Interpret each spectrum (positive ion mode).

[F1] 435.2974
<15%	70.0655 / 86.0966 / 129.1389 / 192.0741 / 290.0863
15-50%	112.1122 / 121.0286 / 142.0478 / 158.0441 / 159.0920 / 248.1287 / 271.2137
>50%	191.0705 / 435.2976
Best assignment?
Candidate ion formulas, none certain: C23H39N4O4+ 0.44. Low-mass fragments fit 159.0920 C10H11N2+, 129.1389 C7H17N2+, 112.1122 C7H14N+, 86.0966 C5H12N+, 70.0655 C4H8N+. Possible markers: 159.0920 (tryptophan immonium). Eluted at 117 s.

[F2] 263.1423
<15%	72.0812 [C4H10N+] / 84.0810 [C5H10N+] / 87.1001 / 91.8921 / 122.0713 / 133.0322 [C5H9O2S+] / 169.1340 [C9H17N2O+] / 263.1403 [precursor]
15-50%	70.0656 [C4H8N+] / 150.0585 [C5H12NO2S+]
>50%	86.0967 [C5H12N+]
What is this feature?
[M+H]+ of C11H22N2O3S; probably Leu-met, CSCCC(NC(=O)C(N)CC(C)C)C(=O)O or a near isomer. Class: Carboxylic acids and derivatives. Eluted at 78 s.
Structure candidates for C11H22N2O3S [M+H]+, most likely first: Leu-met, CSCCC(NC(=O)C(N)CC(C)C)C(=O)O 0.42; H-Ile-Met-OH, CCC(C)C(N)C(=O)NC(CCSC)C(=O)O 0.08; other 0.50

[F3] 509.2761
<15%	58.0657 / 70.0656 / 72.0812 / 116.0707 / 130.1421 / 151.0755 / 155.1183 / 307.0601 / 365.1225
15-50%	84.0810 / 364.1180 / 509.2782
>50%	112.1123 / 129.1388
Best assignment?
Low-mass fragments fit 155.1183 C8H15N2O+, 151.0755 C9H11O2+, 129.1388 C7H17N2+, 116.0707 C5H10NO2+, 112.1123 C7H14N+, 84.0810 C5H10N+, 72.0812 C4H10N+, 70.0656 C4H8N+. Possible markers: 84.0810 (lysine or pipecolate immonium). Eluted at 115 s.

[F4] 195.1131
<15%	58.0657 [C3H8N+] / 73.0288 [C3H5O2+] / 89.0599 / 112.1122 [C7H14N+] / 131.9512 / 136.0475 / 140.1266 / 149.1076 [C9H13N2+] / 149.9620 / 168.1215 / 195.1132 [precursor]
15-50%	135.0443 [C8H7O2+]
>50%	139.1232 [C8H15N2+] / 167.1182 [C9H15N2O+]
What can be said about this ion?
Tentatively O=C1C2CCCN2C(=O)C2CCCN12 or a related isomer (C10H14N2O2, [M+H]+). Eluted at 82 s.
Structure candidates for C10H14N2O2 [M+H]+, most likely first: O=C1C2CCCN2C(=O)C2CCCN12 0.53; other 0.47

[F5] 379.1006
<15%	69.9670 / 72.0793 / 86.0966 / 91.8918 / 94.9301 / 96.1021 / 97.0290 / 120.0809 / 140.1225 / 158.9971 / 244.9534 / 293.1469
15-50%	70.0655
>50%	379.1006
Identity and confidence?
Low-mass fragments fit 120.0809 C8H10N+, 97.0290 C5H5O2+, 86.0966 C5H12N+, 70.0655 C4H8N+. Possible markers: 120.0809 (phenylalanine immonium), 86.0966 (leucine or isoleucine immonium), 70.0655 (proline immonium). Eluted at 102 s.

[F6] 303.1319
<15%	69.0704 [C5H9+] / 72.0811 [C4H10N+] / 84.0811 [C5H10N+] / 85.0286 [C4H5O2+] / 90.9768 / 105.0334 [C7H5O+] / 142.0866 [C7H12NO2+] / 144.0811 [C10H10N+] / 151.0398 [C8H7O3+] / 163.0756 [C10H11O2+]
15-50%	86.0966 [C5H12N+] / 111.1170 [C8H15+] / 157.1340 [C8H17N2O+]
>50%	303.1319 [precursor]
Which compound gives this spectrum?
Best ion formula, uncertain: C14H20N2NaO4+. Another ion of the same compound would help confirm this. Eluted at 90 s.

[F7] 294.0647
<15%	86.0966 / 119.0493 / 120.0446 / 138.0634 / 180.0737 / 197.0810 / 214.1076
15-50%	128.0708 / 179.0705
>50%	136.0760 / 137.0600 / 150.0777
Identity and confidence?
Low-mass fragments fit 150.0777 C6H8N5+, 137.0600 C8H9O2+, 136.0760 C8H10NO+, 128.0708 C6H10NO2+, 86.0966 C5H12N+. Possible markers: 136.0760 (tyrosine immonium). Eluted at 117 s.

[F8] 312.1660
<15%	84.0810 / 89.0599 [C4H9O2+] / 103.0391 [C4H7O3+] / 127.0392 [C6H7O3+] / 196.0719 / 207.0652 / 221.1648
15-50%	69.0703 [C5H9+] / 70.0655 / 97.0286 [C5H5O2+] / 121.0649 [C8H9O+] / 145.0497 [C6H9O4+] / 210.0584
>50%	85.0286 [C4H5O2+]
Best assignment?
Ion C12H26NO8+, likely [M+NH4]+ of C12H22O8; structure open. A better scan would help confirm this. Eluted at 111 s.

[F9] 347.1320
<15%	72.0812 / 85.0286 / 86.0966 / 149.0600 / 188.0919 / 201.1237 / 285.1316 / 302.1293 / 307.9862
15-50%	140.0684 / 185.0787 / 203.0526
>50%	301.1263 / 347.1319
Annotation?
Neutral losses: CH2O2 to 301.1263, C6H10O5 to 185.0787. Low-mass fragments fit 86.0966 C5H12N+, 85.0286 C4H5O2+, 72.0812 C4H10N+. Eluted at 112 s.

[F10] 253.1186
<15%	163.0586 / 209.0645
15-50%	190.0501 [C10H8NO3+] / 208.0607 [C10H10NO4+]
>50%	162.0552 [C9H8NO2+]
Which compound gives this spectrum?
Ion C12H17N2O4+, likely [M+NH4]+ of C12H13NO4; structure open. Eluted at 113 s.

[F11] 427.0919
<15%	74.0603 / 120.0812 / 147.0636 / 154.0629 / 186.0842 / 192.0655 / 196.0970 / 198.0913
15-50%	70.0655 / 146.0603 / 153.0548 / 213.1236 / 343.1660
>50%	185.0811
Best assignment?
Low-mass fragments fit 153.0548 C8H9O3+, 120.0812 C8H10N+, 74.0603 C3H8NO+, 70.0655 C4H8N+. Possible markers: 70.0655 (proline immonium). Eluted at 98 s.

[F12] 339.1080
<15%	121.0762 / 147.0556 / 178.0582
15-50%	145.0287 [C9H5O2+] / 147.0443 [C9H7O2+]
>50%	177.0548 [C10H9O3+]
Best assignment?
Best ion formula, uncertain: C16H19O8+. This spectrum alone may not be enough to confirm it. Eluted at 102 s.

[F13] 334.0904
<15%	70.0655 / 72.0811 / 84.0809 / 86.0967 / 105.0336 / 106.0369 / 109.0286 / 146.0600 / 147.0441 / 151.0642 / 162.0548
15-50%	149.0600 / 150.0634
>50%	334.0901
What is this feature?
Low-mass fragments fit 146.0600 C9H8NO+, 109.0286 C6H5O2+, 86.0967 C5H12N+, 84.0809 C5H10N+, 72.0811 C4H10N+, 70.0655 C4H8N+. Eluted at 87 s.

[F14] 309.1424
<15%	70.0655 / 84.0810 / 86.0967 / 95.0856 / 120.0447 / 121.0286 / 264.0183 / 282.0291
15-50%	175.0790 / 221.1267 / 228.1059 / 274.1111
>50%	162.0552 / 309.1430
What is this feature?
Low-mass fragments fit 95.0856 C7H11+, 86.0967 C5H12N+, 84.0810 C5H10N+, 70.0655 C4H8N+. Eluted at 112 s.

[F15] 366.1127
<15%	72.0811 [C4H10N+] / 84.0447 [C4H6NO+] / 91.8915 / 136.0760 [C8H10NO+] / 202.0327 [C11H8NOS+] / 204.0860 / 285.1916
15-50%	86.0967 [C5H12N+] / 88.0395 [C3H6NO2+] / 130.0503 [C5H8NO3+] / 157.0764 [C10H9N2+] / 174.0377 [C10H8NS+] / 220.0434 [C11H10NO2S+]
>50%	203.0818 [C11H11N2O2+]
Identity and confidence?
Best ion formula, uncertain: C16H20N3O5S+. Eluted at 98 s.
Structure candidates for C16H19N3O5S [M+H]+, most likely first: CC(=O)NC(CSC(c1c[nH]c2ccccc12)C(N)C(=O)O)C(=O)O (in silico) 0.17; other 0.83

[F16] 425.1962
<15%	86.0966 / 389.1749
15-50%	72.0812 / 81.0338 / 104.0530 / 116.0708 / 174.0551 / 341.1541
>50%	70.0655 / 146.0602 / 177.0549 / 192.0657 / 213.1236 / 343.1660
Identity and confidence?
Candidate ion formulas, none certain: C17H33N2O8S+ 0.11. Neutral losses: 2 H2O to 389.1749. Low-mass fragments fit 116.0708 C5H10NO2+, 86.0966 C5H12N+, 81.0338 C5H5O+, 72.0812 C4H10N+, 70.0655 C4H8N+. Possible markers: 70.0655 (proline immonium). Eluted at 110 s.

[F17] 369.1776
<15%	84.0811 [C5H10N+] / 127.0393 [C6H7O3+] / 127.0867 [C6H11N2O+] / 163.0587 / 164.0705 [C9H10NO2+] / 198.0956
15-50%	70.0656 [C4H8N+] / 85.0287 [C4H5O2+] / 173.0923 [C7H13N2O3+] / 190.0501 [C10H8NO3+] / 197.0923 [C9H13N2O3+] / 208.0608 [C10H10NO4+]
>50%	116.0708 [C5H10NO2+] / 162.0552 [C9H8NO2+]
What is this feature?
Best ion formula, uncertain: C16H25N4O6+. Eluted at 87 s.

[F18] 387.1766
<15%	84.0446 [C4H6NO+] / 85.0286 [C4H5O2+] / 213.0760 [C10H13O5+] / 321.1451 [C16H21N2O5+]
15-50%	86.0966 [C5H12N+] / 97.0286 [C5H5O2+] / 132.1021 [C6H14NO2+] / 145.0286 [C9H5O2+] / 192.0657 [C10H10NO3+] / 197.1287 [C10H17N2O2+]
>50%	121.0286 [C7H5O2+] / 177.0549 [C10H9O3+] / 195.0654 [C10H11O4+] / 243.1343 [C11H19N2O4+]
Which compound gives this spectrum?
Best ion formula, uncertain: C17H27N2O8+. Another ion of the same compound would help confirm this. Eluted at 106 s.

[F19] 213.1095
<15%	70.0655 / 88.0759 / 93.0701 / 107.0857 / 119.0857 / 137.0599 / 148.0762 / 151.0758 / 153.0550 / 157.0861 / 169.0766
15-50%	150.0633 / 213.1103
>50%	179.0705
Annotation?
Low-mass fragments fit 157.0861 C8H13O3+, 153.0550 C8H9O3+, 137.0599 C8H9O2+, 88.0759 C4H10NO+, 70.0655 C4H8N+. Eluted at 113 s.

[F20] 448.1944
<15%	70.0656 [C4H8N+] / 86.0965 [C5H12N+] / 107.0855 [C8H11+] / 127.0505 [C5H7N2O2+] / 175.0756 [C11H11O2+] / 260.1227 / 284.1145 [C14H14N5O2+] / 301.1415 [C14H17N6O2+]
15-50%	85.0287 [C4H5O2+] / 181.0497 [C9H9O4+] / 251.1394 [C13H19N2O3+] / 302.1248 [C14H16N5O3+] / 448.1946 [precursor]
>50%	259.1193 [C13H15N4O2+]
Annotation?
Best ion formula, uncertain: C19H26N7O6+. Eluted at 113 s.

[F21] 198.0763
<15%	69.0703 [C5H9+] / 107.0856 [C8H11+] / 125.0027
15-50%	74.0968 / 81.0702 [C6H9+] / 95.0857 [C7H11+] / 123.0440 [C7H7O2+] / 123.0806 [C8H11O+] / 128.9508 / 152.0704 [C8H10NO2+] / 158.0031 / 179.0703 / 198.0763 [precursor]
>50%	140.0708 [C7H10NO2+]
Annotation?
Ion C9H12NO4+, likely [M+H]+ of C9H11NO4; structure open. Eluted at 91 s.

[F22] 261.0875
<15%	56.0500 [C3H6N+] / 74.0240 [C2H4NO2+] / 86.0966 / 95.0857 / 104.0530 / 123.1170 / 171.0635 / 189.0742 / 216.1235
15-50%	145.0762 [C9H9N2+]
>50%	170.0603 [C11H8NO+] / 188.0708 [C11H10NO2+]
Annotation?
Ion C13H13N2O4+, likely [M+H]+ of C13H12N2O4; structure open. Eluted at 109 s.
Structure candidates for C13H12N2O4 [M+H]+, most likely first: O=C(O)C1Cc2c([nH]c3ccccc23)C(C(=O)O)N1 0.20; O=CC(=O)NC(Cc1c[nH]c2ccccc12)C(=O)O (in silico) 0.13; other 0.67

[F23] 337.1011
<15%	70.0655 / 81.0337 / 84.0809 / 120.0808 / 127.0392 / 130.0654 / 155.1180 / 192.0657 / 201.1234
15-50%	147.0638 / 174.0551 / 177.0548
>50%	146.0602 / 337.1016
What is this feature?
Candidate ion formulas, none certain: C13H18N2NaO7+ 0.29. Low-mass fragments fit 155.1180 C8H15N2O+, 130.0654 C9H8N+, 127.0392 C6H7O3+, 120.0808 C8H10N+, 84.0809 C5H10N+, 81.0337 C5H5O+, 70.0655 C4H8N+. Eluted at 111 s.

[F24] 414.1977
15-50%	70.0655 / 85.0287 [C4H5O2+] / 88.0394 / 116.0707 / 141.1024 / 145.0499 [C6H9O4+] / 162.0551 [C9H8NO2+] / 163.0603 [C6H11O5+] / 188.0710 [C11H10NO2+] / 205.0822 / 208.0605 [C10H10NO4+]
>50%	103.0391 [C4H7O3+] / 127.0393 [C6H7O3+] / 211.1081
Best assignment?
Composition C16H32NO11+; not identified further. Eluted at 110 s.

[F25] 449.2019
<15%	86.0968 [C5H12N+] / 107.0856 [C8H11+] / 144.1023 [C7H14NO2+] / 191.1158 [C9H16N2NaO+] / 235.1058 [C10H16N2NaO3+] / 237.0852 [C9H14N2NaO4+] / 405.1751 [C17H26N4NaO6+]
15-50%	85.0286 [C4H5O2+] / 138.0527 [C5H9NNaO2+] / 209.0899 [C8H14N2NaO3+] / 255.0956 [C9H16N2NaO5+] / 308.1221 [C12H19N3NaO5+] / 352.1488 [C14H23N3NaO6+]
>50%	449.2009 [precursor]
Annotation?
Best ion formula, uncertain: C19H30N4NaO7+. A better scan would help confirm this. Eluted at 106 s.

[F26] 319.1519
<15%	72.0811 [C4H10N+] / 86.0966 [C5H12N+] / 114.0916 [C6H12NO+] / 146.0601 [C9H8NO+] / 147.0442 [C9H7O2+] / 231.0768 [C12H11N2O3+] / 303.1295
15-50%	159.1129 [C7H15N2O2+] / 241.0450 / 259.1194 [C13H15N4O2+] / 278.1338
>50%	277.1299 [C13H17N4O3+] / 302.1250 [C14H16N5O3+] / 319.1515 [precursor]
What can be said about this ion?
Best ion formula, uncertain: C14H19N6O3+. A better scan would help confirm this. Eluted at 116 s.

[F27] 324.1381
<15%	261.1060 [C14H17N2OS+]
15-50%	128.0531 [C6H10NS+] / 134.0602 [C8H8NO+ (piece *C(=O)C(N)c1ccccc1)] / 147.0919 [C9H11N2+] / 151.0869 [C8H11N2O+ (piece *NC(=O)C(N)c1ccccc1)] / 160.0430 [C6H10NO2S+ (piece *C1NC(C(=O)O)C(C)(C)S1)] / 189.0694 [C7H13N2O2S+ (piece *NCC1NC(C(=O)O)C(C)(C)S1)] / 191.0851 [C7H15N2O2S+ (piece *NCC1NC(C(=O)O)C(C)(C)S1)] / 279.1166 [C14H19N2O2S+]
>50%	106.0653 [C7H8N+ (piece *C(N)c1ccccc1)] / 174.0586 [C7H12NO2S+ (piece *CC1NC(C(=O)O)C(C)(C)S1)] / 175.0869 [C10H11N2O+] / 307.1116 [C15H19N2O3S+] / 324.1381 [precursor]
Best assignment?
[M+H]+ of C15H21N3O3S, probably CC1(C)SC(CNC(=O)C(N)c2ccccc2)NC1C(=O)O. Class: Carboxylic acids and derivatives. Eluted at 114 s.
Structure candidates for C15H21N3O3S [M+H]+, most likely first: CC1(C)SC(CNC(=O)C(N)c2ccccc2)NC1C(=O)O 0.71; other 0.29

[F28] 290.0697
<15%	70.0656 [C4H8N+] / 76.0219 [C2H6NS+] / 118.0322 [C4H8NOS+] / 128.0425 / 146.0273 [C5H8NO2S+] / 158.1180 [C8H16NO2+]
15-50%	164.0379 [C5H10NO3S+]
>50%	122.0272 [C3H8NO2S+] / 127.0393 [C6H7O3+]
What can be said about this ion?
Ion C11H16NO6S+, likely [M+H]+ of C11H15NO6S; structure open. Class: Carboxylic acids and derivatives. Eluted at 89 s.

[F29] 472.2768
<15%	74.0605 [C3H8NO+] / 86.0966 [C5H12N+] / 101.0711 [C4H9N2O+] / 116.0708 [C5H10NO2+] / 117.0912 [C6H13O2+] / 201.1238 [C9H17N2O3+] / 214.1272 / 229.1549 [C11H21N2O3+] / 314.1722 [C14H24N3O5+]
15-50%	70.0655 [C4H8N+]
>50%	213.1236 [C10H17N2O3+]
Best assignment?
Ion C21H38N5O7+, likely [M+NH4]+ of C21H34N4O7; structure open. Eluted at 107 s.

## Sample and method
Source: Mus musculus
MS platform: Q Exactive
Run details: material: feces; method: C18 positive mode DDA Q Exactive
Project: Maternal Infant Mouse Antibiotics
